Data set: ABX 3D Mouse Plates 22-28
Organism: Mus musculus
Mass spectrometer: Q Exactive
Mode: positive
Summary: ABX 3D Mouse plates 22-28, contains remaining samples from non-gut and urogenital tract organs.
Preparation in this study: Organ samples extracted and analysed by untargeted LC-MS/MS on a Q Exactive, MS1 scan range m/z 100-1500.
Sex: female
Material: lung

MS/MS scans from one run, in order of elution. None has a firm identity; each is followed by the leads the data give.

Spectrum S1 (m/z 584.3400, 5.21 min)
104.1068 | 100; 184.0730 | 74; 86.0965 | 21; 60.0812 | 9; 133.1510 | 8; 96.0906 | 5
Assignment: Low-mass fragments fit 104.1068 C5H14NO+, 86.0965 C5H12N+, 60.0812 C3H10N+. Formula candidates: C30H50NO10+, score 0.17.

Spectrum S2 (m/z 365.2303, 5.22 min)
365.2301 | 100 <C21H33O5+ (precursor)>; 85.0647 | 13 <C5H9O+>; 137.0956 | 9 <C9H13O+>; 138.0547 | 6; 57.0703 | 6 <C4H9+>; 207.1381 | 4 <C13H19O2+ loss of C8H14O3>; 291.1956 | 4 <C18H27O3+ loss of C3H6O2>; 111.0440 | 4 <C6H7O2+>; 95.0853 | 3 <C7H11+>; 129.0542 | 3 <C6H9O3+>; 67.0543 | 3 <C5H7+>; 81.0700 | 3 <C6H9+>; 71.0857 | 3 <C5H11+>; 147.9927 | 3
Assignment: Best ion formula, uncertain: C21H33O5+. A better scan would help confirm this. Confidence 0.68.

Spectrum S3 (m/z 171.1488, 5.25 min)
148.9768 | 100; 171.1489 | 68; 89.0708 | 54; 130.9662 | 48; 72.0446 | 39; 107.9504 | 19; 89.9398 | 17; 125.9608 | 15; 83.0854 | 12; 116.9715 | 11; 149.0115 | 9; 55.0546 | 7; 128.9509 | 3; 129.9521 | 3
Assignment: Best ion formula, uncertain: C9H19N2O+. Much of the strong signal is not assigned to this ion.
